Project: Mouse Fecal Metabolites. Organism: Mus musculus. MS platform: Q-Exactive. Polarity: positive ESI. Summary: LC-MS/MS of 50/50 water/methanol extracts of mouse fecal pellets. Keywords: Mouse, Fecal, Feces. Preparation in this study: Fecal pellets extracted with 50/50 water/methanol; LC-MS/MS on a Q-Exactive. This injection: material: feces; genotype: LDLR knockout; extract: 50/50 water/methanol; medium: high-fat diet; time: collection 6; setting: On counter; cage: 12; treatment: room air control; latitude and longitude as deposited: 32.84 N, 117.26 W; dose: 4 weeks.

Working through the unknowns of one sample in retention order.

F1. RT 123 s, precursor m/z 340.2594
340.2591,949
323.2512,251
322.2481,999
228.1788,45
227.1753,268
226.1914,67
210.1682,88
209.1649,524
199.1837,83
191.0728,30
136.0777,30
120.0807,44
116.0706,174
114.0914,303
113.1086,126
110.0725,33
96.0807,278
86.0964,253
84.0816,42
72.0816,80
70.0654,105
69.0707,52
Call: Likely O=C1CCCCCNC(=O)CCCCCNC(=O)CCCCCN1 (C18H33N3O3, [M+H]+). Likely class: Lactams. Estimated probability 0.72.
Fragment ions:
  m/z 69.0707 C5H9+
  m/z 70.0654 C4H8N+
  m/z 72.0816 C4H10N+
  m/z 84.0816 C5H10N+
  m/z 86.0964 C5H12N+
  m/z 96.0807 C6H10N+
  m/z 114.0914 C6H12NO+
  m/z 116.0706 C5H10NO2+
  m/z 120.0807 C8H10N+
  m/z 209.1649 C12H21N2O+
  m/z 226.1914 C12H24N3O+
  m/z 227.1753 C12H23N2O2+
  m/z 322.2481 C18H32N3O2+ loss of H2O
  m/z 340.2591 C18H34N3O3+ (precursor)
Candidates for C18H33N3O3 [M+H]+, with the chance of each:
  0.72 O=C1CCCCCNC(=O)CCCCCNC(=O)CCCCCN1
  0.28 other

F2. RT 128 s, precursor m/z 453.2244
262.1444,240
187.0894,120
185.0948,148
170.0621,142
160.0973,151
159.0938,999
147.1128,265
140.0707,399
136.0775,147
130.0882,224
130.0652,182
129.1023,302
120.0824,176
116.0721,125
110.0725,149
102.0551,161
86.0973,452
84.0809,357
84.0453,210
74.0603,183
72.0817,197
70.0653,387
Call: By mass alone: 130.0652 C9H8N+, 102.0551 C4H8NO2+, 86.0973 C5H12N+, 84.0809 C5H10N+, 84.0453 C4H6NO+, 74.0603 C3H8NO+, 72.0817 C4H10N+, 70.0653 C4H8N+. Possible markers: 130.0652 (indole methylene), 86.0973 (leucine or isoleucine immonium), 84.0809 (lysine or pipecolate immonium). No formula scored well. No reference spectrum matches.

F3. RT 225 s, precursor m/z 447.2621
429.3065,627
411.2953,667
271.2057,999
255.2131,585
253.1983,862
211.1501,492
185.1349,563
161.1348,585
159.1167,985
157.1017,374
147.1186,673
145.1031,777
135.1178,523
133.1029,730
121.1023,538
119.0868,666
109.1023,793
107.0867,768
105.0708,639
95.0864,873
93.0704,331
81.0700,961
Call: By mass alone: 159.1167 C12H15+, 157.1017 C12H13+, 135.1178 C10H15+, 109.1023 C8H13+, 105.0708 C8H9+, 95.0864 C7H11+, 93.0704 C7H9+, 81.0700 C6H9+. No formula scored well. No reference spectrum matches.

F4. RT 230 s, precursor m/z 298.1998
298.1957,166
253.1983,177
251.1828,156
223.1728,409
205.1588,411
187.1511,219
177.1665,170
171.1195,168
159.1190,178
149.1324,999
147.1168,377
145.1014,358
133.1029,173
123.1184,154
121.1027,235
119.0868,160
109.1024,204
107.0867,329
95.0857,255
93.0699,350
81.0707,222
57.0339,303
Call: By mass alone: 149.1324 C11H17+, 147.1168 C11H15+, 95.0857 C7H11+, 93.0699 C7H9+, 81.0707 C6H9+, 57.0339 C3H5O+. No formula scored well. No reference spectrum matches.

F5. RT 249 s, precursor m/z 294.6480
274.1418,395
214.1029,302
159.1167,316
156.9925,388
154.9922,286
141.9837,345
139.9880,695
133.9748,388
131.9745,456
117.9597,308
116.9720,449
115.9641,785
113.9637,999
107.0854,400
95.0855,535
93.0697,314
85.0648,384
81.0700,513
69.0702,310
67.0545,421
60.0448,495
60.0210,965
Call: By mass alone: 93.0697 C7H9+, 81.0700 C6H9+, 69.0702 C5H9+, 67.0545 C5H7+, 60.0448 C2H6NO+. No formula scored well. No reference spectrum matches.

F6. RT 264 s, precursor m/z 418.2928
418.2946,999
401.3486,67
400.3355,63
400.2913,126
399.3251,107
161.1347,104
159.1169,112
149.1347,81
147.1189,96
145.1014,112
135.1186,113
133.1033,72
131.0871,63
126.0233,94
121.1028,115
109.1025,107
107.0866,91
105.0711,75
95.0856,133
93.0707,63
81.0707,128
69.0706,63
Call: Best ion formula, uncertain: C25H40NO4+.

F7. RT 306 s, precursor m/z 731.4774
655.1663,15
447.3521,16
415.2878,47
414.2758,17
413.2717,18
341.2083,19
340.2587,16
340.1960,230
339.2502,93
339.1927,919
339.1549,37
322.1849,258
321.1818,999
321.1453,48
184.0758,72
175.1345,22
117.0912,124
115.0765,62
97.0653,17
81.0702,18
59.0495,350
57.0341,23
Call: By mass alone: 115.0765 C6H11O2+, 59.0495 C3H7O+. No formula scored well. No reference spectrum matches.
